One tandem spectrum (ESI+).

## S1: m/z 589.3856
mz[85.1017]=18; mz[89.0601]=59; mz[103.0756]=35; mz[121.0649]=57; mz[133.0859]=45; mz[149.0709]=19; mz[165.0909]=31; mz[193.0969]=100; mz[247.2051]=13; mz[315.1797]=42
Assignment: Low-mass fragments fit 89.0601 C4H9O2+, 85.1017 C6H13+. Possible markers: 89.0601 (polyethylene glycol unit). tR 7.1 min.

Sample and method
Source: Homo sapiens
Acquired on: Q Exactive
Preparation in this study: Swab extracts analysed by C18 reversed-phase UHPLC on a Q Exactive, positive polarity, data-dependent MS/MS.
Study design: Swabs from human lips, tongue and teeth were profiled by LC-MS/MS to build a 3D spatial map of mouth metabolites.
Material: mouth swab
Method: C18 RP-UHPLC, Q Exactive, positive mode
Title: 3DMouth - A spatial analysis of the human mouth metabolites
